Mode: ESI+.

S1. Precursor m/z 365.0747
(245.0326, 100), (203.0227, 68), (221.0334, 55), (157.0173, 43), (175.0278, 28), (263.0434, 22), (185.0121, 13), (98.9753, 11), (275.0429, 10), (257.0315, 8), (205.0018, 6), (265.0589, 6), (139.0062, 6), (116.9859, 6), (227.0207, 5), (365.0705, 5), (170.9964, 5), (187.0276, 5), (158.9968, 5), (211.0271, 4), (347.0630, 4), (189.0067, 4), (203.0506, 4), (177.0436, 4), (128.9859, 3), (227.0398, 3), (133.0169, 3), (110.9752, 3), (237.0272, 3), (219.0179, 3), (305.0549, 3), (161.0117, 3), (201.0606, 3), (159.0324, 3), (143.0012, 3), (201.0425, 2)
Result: Mass differences fit C6H10O5 to 203.0227, C6H12O6 to 185.0121. RT = 26 s

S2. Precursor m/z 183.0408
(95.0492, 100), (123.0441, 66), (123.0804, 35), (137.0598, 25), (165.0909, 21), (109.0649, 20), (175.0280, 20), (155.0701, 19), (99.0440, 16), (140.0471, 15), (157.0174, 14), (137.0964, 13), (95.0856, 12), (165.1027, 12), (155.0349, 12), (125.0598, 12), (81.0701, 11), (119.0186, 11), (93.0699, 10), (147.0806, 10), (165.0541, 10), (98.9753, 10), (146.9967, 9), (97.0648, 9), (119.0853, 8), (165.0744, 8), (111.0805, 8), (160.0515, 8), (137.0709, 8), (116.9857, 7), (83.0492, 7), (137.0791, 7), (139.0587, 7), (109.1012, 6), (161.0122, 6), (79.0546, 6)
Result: Fragments with one fitting formula: 99.0440 C5H7O2+, 95.0492 C6H7O+, 83.0492 C5H7O+, 79.0546 C6H7+. RT = 27 s

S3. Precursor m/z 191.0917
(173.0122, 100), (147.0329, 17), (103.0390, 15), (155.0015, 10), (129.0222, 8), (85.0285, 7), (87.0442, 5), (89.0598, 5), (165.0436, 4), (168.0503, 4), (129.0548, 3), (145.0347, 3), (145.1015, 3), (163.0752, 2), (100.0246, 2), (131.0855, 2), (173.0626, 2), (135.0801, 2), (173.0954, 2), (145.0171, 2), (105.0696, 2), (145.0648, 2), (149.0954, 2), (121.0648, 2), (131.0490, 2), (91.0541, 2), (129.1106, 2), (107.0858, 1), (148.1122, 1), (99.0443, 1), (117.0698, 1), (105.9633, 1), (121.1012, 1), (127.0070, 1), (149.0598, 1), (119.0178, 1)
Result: Ion formula probably C8H15O5+. This ion alone may not settle the call. RT = 29 s

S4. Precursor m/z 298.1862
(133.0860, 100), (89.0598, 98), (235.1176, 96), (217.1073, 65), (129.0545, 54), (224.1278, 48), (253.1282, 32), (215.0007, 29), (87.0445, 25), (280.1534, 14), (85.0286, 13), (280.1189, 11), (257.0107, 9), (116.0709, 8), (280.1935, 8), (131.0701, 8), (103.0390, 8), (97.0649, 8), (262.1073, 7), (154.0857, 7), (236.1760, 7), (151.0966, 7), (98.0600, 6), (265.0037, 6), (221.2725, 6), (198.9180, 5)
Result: C12H28NO7+; most likely C12H24O7 as [M+NH4]+. No structure assigned. This scan alone may not settle the call. Confidence 0.88. RT = 40 s.
Ranked candidates for C12H24O7 [M+NH4]+: CCOC(=O)COCCOCCOCCOCCO, p=0.39; something else, p=0.61
Annotated peaks: 85.0286 C4H5O2+; 87.0445 C4H7O2+; 89.0598 C4H9O2+; 97.0649 C6H9O+; 103.0390 C4H7O3+; 129.0545 C6H9O3+; 131.0701 C6H11O3+; 133.0860 C6H13O3+; 151.0966 C6H15O4+; 154.0857 C8H12NO2+; 217.1073 C10H17O5+ (C2H11NO2 lost); 235.1176 C10H19O6+ (C2H9NO lost); 253.1282 C10H21O7+ (C2H7N lost)

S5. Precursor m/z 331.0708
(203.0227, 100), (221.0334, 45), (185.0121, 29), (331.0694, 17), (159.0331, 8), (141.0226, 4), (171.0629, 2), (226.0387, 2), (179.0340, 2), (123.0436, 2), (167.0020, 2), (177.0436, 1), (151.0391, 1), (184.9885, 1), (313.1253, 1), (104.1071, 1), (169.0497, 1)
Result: Tentative formulas, best first: C11H15N4O6S+ (94% of fragment height). If right, neutral C11H14N4O6S, [M+H]+. If C11H15N4O6S+: fragments: 221.0334 C5H9N4O4S+, 203.0227 C5H7N4O3S+, 159.0331 C4H7N4OS+. Mass differences fit C6H10O4 to 185.0121. RT = 45 s

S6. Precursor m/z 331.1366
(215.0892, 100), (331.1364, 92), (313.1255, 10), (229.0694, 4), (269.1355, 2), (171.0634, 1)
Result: Ion formula probably C13H24NaO8+. This ion alone may not settle the call. Confidence 0.65. RT = 80 s.
Annotated peaks: 215.0892 C8H16NaO5+; 313.1255 C13H22NaO7+ (H2O lost); 331.1364 C13H24NaO8+ precursor

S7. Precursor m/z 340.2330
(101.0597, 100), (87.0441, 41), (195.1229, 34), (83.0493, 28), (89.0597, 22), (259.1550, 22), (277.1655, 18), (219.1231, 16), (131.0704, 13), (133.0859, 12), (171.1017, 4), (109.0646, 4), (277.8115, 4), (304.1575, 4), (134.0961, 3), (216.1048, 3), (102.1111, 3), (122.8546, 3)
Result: Ion formula probably C15H34NO7+. Confidence 0.68. RT = 121 s.
Annotated peaks: 83.0493 C5H7O+; 87.0441 C4H7O2+; 89.0597 C4H9O2+; 101.0597 C5H9O2+; 131.0704 C6H11O3+; 133.0859 C6H13O3+; 171.1017 C9H15O3+; 195.1229 C8H19O5+; 259.1550 C13H23O5+ (C2H11NO2 lost); 277.1655 C13H25O6+ (C2H9NO lost)

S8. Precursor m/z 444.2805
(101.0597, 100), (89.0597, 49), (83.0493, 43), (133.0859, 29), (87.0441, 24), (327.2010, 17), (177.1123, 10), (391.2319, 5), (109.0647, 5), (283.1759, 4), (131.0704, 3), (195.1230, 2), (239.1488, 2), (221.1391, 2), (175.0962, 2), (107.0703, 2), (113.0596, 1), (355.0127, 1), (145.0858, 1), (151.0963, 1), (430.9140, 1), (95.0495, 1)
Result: C19H42NO10+; most likely C19H38O10 as [M+NH4]+. No structure assigned. Confidence 0.81. RT = 159 s.
Annotated peaks: 83.0493 C5H7O+; 87.0441 C4H7O2+; 89.0597 C4H9O2+; 101.0597 C5H9O2+; 109.0647 C7H9O+; 133.0859 C6H13O3+; 177.1123 C8H17O4+; 327.2010 C14H31O8+; 391.2319 C19H35O8+ (2 H2O + NH3 lost)

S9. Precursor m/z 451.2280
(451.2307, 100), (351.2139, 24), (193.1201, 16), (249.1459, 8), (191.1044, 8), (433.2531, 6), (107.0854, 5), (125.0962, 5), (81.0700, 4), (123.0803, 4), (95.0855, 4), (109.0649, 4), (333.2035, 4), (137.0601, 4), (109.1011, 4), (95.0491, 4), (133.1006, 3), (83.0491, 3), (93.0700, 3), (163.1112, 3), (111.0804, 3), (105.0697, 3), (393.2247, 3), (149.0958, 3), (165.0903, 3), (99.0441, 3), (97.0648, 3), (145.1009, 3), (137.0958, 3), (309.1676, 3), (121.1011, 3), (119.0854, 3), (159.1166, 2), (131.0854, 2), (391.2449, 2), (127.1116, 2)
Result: Ion formula probably C22H36NaO8+. Confidence 0.78. RT = 268 s.
Annotated peaks: 81.0700 C6H9+; 83.0491 C5H7O+; 93.0700 C7H9+; 95.0491 C6H7O+; 95.0855 C7H11+; 97.0648 C6H9O+; 99.0441 C5H7O2+; 105.0697 C8H9+; 107.0854 C8H11+; 109.0649 C7H9O+; 109.1011 C8H13+; 111.0804 C7H11O+; 119.0854 C9H11+; 121.1011 C9H13+; 127.1116 C8H15O+; 131.0854 C10H11+; 133.1006 C10H13+; 137.0601 C8H9O2+; 137.0958 C9H13O+; 145.1009 C11H13+; 149.0958 C10H13O+; 159.1166 C12H15+; 163.1112 C11H15O+; 165.0903 C10H13O2+; 191.1044 C10H16NaO2+; 193.1201 C10H18NaO2+; 249.1459 C13H22NaO3+; 309.1676 C15H26NaO5+; 333.2035 C18H30NaO4+; 351.2139 C18H32NaO5+; 393.2247 C20H34NaO6+ (C2H2O2 lost); 451.2307 C22H36NaO8+ precursor

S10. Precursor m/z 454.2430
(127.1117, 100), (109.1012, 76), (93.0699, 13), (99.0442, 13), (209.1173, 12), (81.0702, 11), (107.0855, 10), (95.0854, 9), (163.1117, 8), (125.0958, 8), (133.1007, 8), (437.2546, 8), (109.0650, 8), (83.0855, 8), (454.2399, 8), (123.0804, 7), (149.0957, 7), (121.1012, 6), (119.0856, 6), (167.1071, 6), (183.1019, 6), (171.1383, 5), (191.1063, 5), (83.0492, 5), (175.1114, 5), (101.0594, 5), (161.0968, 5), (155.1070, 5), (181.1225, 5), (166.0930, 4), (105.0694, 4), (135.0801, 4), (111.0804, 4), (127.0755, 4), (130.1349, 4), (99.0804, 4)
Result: Tentative formulas, best first: C23H36NO8+ (96% of fragment height). If right, neutral C23H32O8, [M+NH4]+. If C23H36NO8+: fragments: 209.1173 C12H17O3+, 191.1063 C12H15O2+, 183.1019 C10H15O3+, 181.1225 C11H17O2+, 175.1114 C12H15O+, 171.1383 C10H19O2+, 167.1071 C10H15O2+, 163.1117 C11H15O+, 161.0968 C11H13O+, 155.1070 C9H15O2+, 149.0957 C10H13O+, 133.1007 C10H13+, 127.1117 C8H15O+, 121.1012 C9H13+, 119.0856 C9H11+, 109.1012 C8H13+, 109.0650 C7H9O+, 107.0855 C8H11+, 105.0694 C8H9+, 101.0594 C5H9O2+, 99.0442 C5H7O2+, 95.0854 C7H11+, 93.0699 C7H9+, 83.0855 C6H11+, 83.0492 C5H7O+, 81.0702 C6H9+. RT = 294 s

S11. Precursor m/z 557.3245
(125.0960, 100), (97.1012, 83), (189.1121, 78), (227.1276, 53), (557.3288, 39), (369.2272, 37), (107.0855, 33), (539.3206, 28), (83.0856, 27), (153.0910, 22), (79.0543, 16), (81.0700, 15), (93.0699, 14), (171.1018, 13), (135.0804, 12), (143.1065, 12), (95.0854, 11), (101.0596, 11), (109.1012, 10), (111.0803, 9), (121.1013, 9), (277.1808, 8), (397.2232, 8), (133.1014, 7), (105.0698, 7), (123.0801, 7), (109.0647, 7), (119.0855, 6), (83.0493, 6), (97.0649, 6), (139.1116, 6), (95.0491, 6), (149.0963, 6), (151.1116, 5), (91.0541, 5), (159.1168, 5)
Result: Tentative formulas, best first: C29H50O8P+ (95% of fragment height); C36H45O5+ (89% of fragment height). Fragments with one fitting formula: 171.1018 C9H15O3+, 159.1168 C12H15+, 151.1116 C10H15O+, 149.0963 C10H13O+, 143.1065 C8H15O2+, 139.1116 C9H15O+, 133.1014 C10H13+, 121.1013 C9H13+, 119.0855 C9H11+, 111.0803 C7H11O+, 109.1012 C8H13+, 109.0647 C7H9O+, 107.0855 C8H11+, 105.0698 C8H9+, 101.0596 C5H9O2+, 97.1012 C7H13+, 97.0649 C6H9O+, 95.0854 C7H11+, 95.0491 C6H7O+, 93.0699 C7H9+, 91.0541 C7H7+, 83.0856 C6H11+, 83.0493 C5H7O+, 81.0700 C6H9+, 79.0543 C6H7+. RT = 308 s

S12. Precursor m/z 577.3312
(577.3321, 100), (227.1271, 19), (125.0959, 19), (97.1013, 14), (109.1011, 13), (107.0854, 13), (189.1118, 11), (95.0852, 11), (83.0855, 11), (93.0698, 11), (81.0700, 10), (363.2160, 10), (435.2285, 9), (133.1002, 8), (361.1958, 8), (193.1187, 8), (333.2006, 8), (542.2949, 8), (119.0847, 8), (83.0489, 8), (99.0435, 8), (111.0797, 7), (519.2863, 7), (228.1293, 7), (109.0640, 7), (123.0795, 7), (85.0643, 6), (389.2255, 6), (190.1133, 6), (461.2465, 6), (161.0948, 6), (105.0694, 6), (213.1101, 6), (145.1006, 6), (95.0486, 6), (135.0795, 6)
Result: Mass differences fit H2O + NH3 to 542.2949. Fragments with one fitting formula: 145.1006 C11H13+, 109.1011 C8H13+, 107.0854 C8H11+, 105.0694 C8H9+, 97.1013 C7H13+, 95.0852 C7H11+, 93.0698 C7H9+, 83.0855 C6H11+, 81.0700 C6H9+. RT = 311 s

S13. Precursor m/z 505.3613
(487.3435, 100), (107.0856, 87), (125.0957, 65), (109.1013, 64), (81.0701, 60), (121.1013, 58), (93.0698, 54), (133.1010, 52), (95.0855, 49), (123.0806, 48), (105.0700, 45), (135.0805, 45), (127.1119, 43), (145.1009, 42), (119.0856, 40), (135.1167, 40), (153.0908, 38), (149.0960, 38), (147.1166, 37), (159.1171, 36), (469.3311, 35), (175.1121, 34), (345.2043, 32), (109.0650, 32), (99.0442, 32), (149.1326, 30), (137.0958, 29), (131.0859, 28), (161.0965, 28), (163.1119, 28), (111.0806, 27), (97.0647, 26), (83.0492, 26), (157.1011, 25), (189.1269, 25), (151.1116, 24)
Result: Fragments with one fitting formula: 163.1119 C11H15O+, 159.1171 C12H15+, 157.1011 C12H13+, 151.1116 C10H15O+, 149.1326 C11H17+, 149.0960 C10H13O+, 147.1166 C11H15+, 145.1009 C11H13+, 135.1167 C10H15+, 133.1010 C10H13+, 131.0859 C10H11+, 127.1119 C8H15O+, 121.1013 C9H13+, 119.0856 C9H11+, 111.0806 C7H11O+, 109.1013 C8H13+, 109.0650 C7H9O+, 107.0856 C8H11+, 105.0700 C8H9+, 99.0442 C5H7O2+, 97.0647 C6H9O+, 95.0855 C7H11+, 93.0698 C7H9+, 83.0492 C5H7O+, 81.0701 C6H9+. RT = 321 s

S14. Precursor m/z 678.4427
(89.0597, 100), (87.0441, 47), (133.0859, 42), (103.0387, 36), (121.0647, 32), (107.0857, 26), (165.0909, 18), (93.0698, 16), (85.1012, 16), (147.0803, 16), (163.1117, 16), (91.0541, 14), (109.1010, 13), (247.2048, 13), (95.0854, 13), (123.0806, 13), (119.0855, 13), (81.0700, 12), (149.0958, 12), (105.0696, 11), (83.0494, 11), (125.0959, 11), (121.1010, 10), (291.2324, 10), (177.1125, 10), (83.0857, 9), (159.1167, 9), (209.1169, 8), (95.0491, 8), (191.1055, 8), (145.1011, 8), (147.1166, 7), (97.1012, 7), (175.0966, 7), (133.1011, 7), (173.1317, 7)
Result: C34H64NO12+; most likely C34H60O12 as [M+NH4]+. No structure assigned. This scan alone may not settle the call. Confidence 0.91. RT = 354 s.
Ranked candidates for C34H60O12 [M+NH4]+: CC(C)(C)CC(C)(C)c1ccc(OCCOCCOCCOCCOCCOCCOCCOCCOCCOCC(=O)O)cc1 (in silico), p=0.12; CCCCCCCCc1ccc(OCCOCCOCCOCCOCCOCCOCCOCCOCCOCC(=O)O)cc1, p=0.08; something else, p=0.80
Annotated peaks: 81.0700 C6H9+; 83.0494 C5H7O+; 83.0857 C6H11+; 85.1012 C6H13+; 87.0441 C4H7O2+; 89.0597 C4H9O2+; 91.0541 C7H7+; 93.0698 C7H9+; 95.0491 C6H7O+; 95.0854 C7H11+; 97.1012 C7H13+; 103.0387 C4H7O3+; 105.0696 C8H9+; 107.0857 C8H11+; 109.1010 C8H13+; 119.0855 C9H11+; 121.0647 C8H9O+; 121.1010 C9H13+; 133.0859 C6H13O3+; 133.1011 C10H13+; 145.1011 C11H13+; 147.0803 C10H11O+; 147.1166 C11H15+; 149.0958 C10H13O+; 159.1167 C12H15+; 163.1117 C11H15O+; 165.0909 C10H13O2+; 173.1317 C13H17+; 175.0966 C8H15O4+; 177.1125 C8H17O4+; 209.1169 C12H17O3+; 247.2048 C17H27O+; 291.2324 C19H31O2+

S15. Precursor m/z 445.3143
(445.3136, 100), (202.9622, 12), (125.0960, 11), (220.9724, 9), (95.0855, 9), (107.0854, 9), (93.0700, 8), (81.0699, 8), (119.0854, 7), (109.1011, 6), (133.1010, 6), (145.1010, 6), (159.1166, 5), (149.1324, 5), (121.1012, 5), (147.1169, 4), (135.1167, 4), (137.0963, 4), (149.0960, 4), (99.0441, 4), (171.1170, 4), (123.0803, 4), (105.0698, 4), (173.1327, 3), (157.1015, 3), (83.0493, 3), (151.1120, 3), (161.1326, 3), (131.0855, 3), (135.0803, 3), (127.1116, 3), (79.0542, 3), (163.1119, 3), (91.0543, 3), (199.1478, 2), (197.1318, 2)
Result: C22H46NaO7+; most likely C22H46O7 as [M+Na]+. No structure assigned. This ion alone may not settle the call. Confidence 0.87. RT = 354 s.
Annotated peaks: 79.0542 C6H7+; 81.0699 C6H9+; 83.0493 C5H7O+; 91.0543 C7H7+; 93.0700 C7H9+; 95.0855 C7H11+; 99.0441 C5H7O2+; 105.0698 C8H9+; 107.0854 C8H11+; 109.1011 C8H13+; 119.0854 C9H11+; 121.1012 C9H13+; 127.1116 C8H15O+; 131.0855 C10H11+; 133.1010 C10H13+; 135.1167 C10H15+; 137.0963 C9H13O+; 145.1010 C11H13+; 147.1169 C11H15+; 149.0960 C10H13O+; 149.1324 C11H17+; 151.1120 C10H15O+; 157.1015 C12H13+; 159.1166 C12H15+; 161.1326 C12H17+; 163.1119 C11H15O+; 171.1170 C13H15+; 173.1327 C13H17+; 197.1318 C15H17+; 199.1478 C15H19+; 445.3136 C22H46NaO7+ precursor

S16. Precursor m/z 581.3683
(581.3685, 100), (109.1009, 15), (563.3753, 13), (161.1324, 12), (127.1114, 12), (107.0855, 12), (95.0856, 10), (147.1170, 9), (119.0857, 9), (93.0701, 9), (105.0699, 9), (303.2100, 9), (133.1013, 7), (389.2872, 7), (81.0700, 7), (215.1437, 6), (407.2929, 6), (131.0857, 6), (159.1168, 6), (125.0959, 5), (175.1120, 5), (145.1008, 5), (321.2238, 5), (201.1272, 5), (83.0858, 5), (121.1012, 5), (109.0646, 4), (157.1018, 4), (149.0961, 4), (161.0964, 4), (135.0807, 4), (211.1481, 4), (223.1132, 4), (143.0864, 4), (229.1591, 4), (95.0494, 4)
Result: Fragments with one fitting formula: 161.1324 C12H17+, 159.1168 C12H15+, 157.1018 C12H13+, 149.0961 C10H13O+, 147.1170 C11H15+, 145.1008 C11H13+, 133.1013 C10H13+, 131.0857 C10H11+, 121.1012 C9H13+, 119.0857 C9H11+, 109.1009 C8H13+, 109.0646 C7H9O+, 107.0855 C8H11+, 105.0699 C8H9+, 95.0856 C7H11+, 95.0494 C6H7O+, 93.0701 C7H9+, 83.0858 C6H11+, 81.0700 C6H9+. RT = 362 s

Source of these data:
Study organism: Homo sapiens
Mass spectrometer: Q Exactive
Preparation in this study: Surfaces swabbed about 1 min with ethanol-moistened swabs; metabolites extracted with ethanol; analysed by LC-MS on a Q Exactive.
Setting: house
Material: surface swab
Extract: ethanol
Dataset: Homechem LCMS data
Keywords: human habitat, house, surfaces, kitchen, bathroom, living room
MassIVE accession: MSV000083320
